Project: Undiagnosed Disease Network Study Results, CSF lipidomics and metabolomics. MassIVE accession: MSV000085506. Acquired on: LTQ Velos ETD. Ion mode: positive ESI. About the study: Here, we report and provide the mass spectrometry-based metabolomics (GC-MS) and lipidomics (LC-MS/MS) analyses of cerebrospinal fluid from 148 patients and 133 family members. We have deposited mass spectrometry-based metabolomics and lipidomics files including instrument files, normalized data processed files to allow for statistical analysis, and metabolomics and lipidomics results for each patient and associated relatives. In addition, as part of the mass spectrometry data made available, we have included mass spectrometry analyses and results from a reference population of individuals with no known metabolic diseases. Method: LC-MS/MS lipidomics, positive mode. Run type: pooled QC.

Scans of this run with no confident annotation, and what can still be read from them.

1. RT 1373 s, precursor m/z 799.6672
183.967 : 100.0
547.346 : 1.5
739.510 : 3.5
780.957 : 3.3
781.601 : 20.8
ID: Ion formula C46H92N2O6P+; adduct and structure open. This scan alone may not settle the call.

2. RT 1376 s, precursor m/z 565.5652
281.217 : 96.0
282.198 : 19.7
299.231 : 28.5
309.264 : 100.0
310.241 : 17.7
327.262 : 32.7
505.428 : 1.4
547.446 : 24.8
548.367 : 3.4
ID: Ion formula C36H73N2O2+; adduct and structure open. This scan alone may not settle the call. Some main peaks are unassigned, so the spectrum may be mixed.

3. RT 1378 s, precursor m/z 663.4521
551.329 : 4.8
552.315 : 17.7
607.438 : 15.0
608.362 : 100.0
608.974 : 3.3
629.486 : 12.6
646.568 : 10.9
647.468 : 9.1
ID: Ion formula C42H64O4P+; adduct and structure open. This scan alone may not settle the call. Some main peaks are unassigned, so the spectrum may be mixed.

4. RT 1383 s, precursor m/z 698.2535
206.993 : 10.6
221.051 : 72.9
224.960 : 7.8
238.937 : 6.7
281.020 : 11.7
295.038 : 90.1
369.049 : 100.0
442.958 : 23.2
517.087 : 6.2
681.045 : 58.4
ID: Reads as siloxane background ion. This scan alone may not settle the call.

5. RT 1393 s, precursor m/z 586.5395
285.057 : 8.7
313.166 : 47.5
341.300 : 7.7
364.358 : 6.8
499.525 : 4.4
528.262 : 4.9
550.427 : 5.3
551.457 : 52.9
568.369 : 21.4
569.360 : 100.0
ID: Best ion formula, uncertain: C35H72NO5+. Some main peaks are unassigned, so the spectrum may be mixed.

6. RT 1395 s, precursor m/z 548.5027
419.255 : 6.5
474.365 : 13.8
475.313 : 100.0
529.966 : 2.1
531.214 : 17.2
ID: Ion formula C35H66NO3+; adduct and structure open. This scan alone may not settle the call. Some main peaks are unassigned, so the spectrum may be mixed.

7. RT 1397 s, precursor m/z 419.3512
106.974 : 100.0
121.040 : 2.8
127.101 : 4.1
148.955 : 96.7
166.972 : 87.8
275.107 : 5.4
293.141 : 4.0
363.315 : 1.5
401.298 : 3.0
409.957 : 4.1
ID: Best ion formula, uncertain: C27H47O3+. This scan alone may not settle the call. Some main peaks are unassigned, so the spectrum may be mixed.

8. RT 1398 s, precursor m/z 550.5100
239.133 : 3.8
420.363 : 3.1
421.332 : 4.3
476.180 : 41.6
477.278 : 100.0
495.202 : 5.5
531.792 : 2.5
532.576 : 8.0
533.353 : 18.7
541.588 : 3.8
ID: Best ion formula, uncertain: C35H66NO3+. What was isolated is the M+2 isotope of that ion.

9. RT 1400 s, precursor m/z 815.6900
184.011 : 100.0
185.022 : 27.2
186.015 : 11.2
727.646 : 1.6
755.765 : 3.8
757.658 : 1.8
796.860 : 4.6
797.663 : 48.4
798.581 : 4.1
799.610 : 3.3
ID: Best ion formula, uncertain: C47H94N2O6P+. What was isolated is the M+2 isotope of that ion.

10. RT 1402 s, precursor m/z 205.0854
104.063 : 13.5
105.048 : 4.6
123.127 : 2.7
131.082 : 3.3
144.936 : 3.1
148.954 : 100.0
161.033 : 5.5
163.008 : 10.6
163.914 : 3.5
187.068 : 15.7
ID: Best ion formula, uncertain: C12H13O3+. This scan alone may not settle the call. Some main peaks are unassigned, so the spectrum may be mixed.

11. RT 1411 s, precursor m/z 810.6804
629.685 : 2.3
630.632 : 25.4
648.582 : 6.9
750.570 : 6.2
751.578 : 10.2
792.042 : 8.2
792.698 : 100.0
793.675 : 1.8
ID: Best ion formula, uncertain: C48H92NO8+. This scan alone may not settle the call. Some main peaks are unassigned, so the spectrum may be mixed.

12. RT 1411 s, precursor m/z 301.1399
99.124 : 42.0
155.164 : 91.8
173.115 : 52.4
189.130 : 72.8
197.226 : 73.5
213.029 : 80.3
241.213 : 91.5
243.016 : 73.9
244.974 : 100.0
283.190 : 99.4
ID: Best ion formula, uncertain: C16H22NaO4+. This scan alone may not settle the call.

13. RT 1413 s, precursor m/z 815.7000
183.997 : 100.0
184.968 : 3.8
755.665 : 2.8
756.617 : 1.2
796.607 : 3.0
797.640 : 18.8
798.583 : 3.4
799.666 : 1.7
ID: Best ion formula, uncertain: C47H96N2O6P+. This scan alone may not settle the call. Some main peaks are unassigned, so the spectrum may be mixed.

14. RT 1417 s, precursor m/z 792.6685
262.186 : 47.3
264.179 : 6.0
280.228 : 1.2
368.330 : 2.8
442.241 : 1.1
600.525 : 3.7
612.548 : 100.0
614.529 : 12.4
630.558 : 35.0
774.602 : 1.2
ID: A weak lead: HexCer 42:2;O2, C48H91NO8, [M+H-H2O]+. This scan alone may not settle the call.

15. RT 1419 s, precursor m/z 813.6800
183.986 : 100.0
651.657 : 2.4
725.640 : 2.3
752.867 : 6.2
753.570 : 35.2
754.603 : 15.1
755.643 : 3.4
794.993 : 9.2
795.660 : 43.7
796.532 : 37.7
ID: Best ion formula, uncertain: C47H94N2O6P+. This scan alone may not settle the call.
